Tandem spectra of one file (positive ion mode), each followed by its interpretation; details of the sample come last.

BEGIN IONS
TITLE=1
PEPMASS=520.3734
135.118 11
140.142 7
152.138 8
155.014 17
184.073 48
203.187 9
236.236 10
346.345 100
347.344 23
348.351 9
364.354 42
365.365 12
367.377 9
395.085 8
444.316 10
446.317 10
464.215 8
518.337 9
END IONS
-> Tentative composition C27H55NO6P+. This scan alone may not settle the call. Retention time: 7.9 min.
Peaks: 364.354: C24H46NO+ | 346.345: C24H44N+ | 236.236: C16H30N+ | 140.142: C9H18N+

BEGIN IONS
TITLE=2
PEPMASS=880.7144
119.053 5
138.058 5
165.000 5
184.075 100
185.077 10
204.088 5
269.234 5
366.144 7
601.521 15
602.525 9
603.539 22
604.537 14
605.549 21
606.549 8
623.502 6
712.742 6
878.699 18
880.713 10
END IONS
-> C52H99NO7P+; most likely C52H98NO7P as [M+H]+. No structure assigned. Retention time: 8.1 min.
Peaks: 880.713: C52H99NO7P+ precursor | 623.502: C34H72O7P+ | 605.549: C39H73O4+ | 604.537: C35H75NO4P+ | 602.525: C35H73NO4P+ | 601.521: C39H69O4+ | 366.144: C18H25NO5P+

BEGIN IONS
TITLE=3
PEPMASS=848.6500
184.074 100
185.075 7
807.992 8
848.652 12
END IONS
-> Tentatively the lipid PC O-42:6 (C50H90NO7P, [M+H]+). Retention time: 8.1 min.

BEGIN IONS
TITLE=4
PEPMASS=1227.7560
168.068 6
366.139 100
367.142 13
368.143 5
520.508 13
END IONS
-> [M+H]+ of C60H110N2O23; a weak lead is CCCCCCCCCCCCCC=CC(O)C(COC1OC(CO)C(OC2OC(CO)C(OC3OC(CO)C(O)C(O)C3NC(C)=O)C(OC3OC(CO)C(O)C(O)C3O)C2O)C(O)C1O)NC(=O)CCCCCCCCCCCCCCC or something close to it. Retention time: 8.1 min.
Peaks: 366.139: C14H24NO10+

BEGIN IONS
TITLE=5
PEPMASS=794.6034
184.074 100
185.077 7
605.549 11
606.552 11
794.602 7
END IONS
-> Tentative composition C46H85NO7P+. This scan alone may not settle the call. Retention time: 8.2 min.
Peaks: 794.602: C46H85NO7P+ precursor | 606.552: C35H77NO4P+ | 605.549: C39H73O4+

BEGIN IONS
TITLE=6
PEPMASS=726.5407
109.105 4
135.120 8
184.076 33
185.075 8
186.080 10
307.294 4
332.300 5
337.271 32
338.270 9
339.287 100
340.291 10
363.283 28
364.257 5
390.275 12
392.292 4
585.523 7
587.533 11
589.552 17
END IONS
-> Tentative composition C41H77NO7P+. Retention time: 8.3 min.
Peaks: 589.552: C39H73O3+ | 585.523: C39H69O3+ | 364.257: C18H39NO4P+ | 339.287: C21H39O3+ | 338.270: C20H36NO3+ | 337.271: C21H37O3+

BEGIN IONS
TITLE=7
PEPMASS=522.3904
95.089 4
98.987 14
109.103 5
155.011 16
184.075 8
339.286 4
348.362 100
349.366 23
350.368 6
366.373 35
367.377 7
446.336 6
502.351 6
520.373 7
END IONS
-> Tentatively the lipid LPE O-22:1 (C27H56NO6P, [M+H]+). Retention time: 8.4 min.
Peaks: 446.336: C24H49NO4P+ loss of C3H8O2 | 366.373: C24H48NO+ | 348.362: C24H46N+ | 339.286: C21H39O3+

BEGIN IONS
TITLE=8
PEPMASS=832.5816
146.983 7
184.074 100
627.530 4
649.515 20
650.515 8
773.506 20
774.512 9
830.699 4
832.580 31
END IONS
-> Tentative composition C46H84NNaO8P+. Likely class: Glycerophospholipids. Retention time: 8.5 min.
Peaks: 832.580: C46H84NNaO8P+ precursor | 773.506: C43H75NaO8P+ loss of C3H9N

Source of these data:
Species: Homo sapiens
Mass spectrometer: maXis
Material: sputum
Method: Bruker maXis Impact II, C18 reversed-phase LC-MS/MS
Extract: ethyl acetate and methanol
Clinical group: cystic fibrosis
Title: Longitudinal CF Sputum Samples
MassIVE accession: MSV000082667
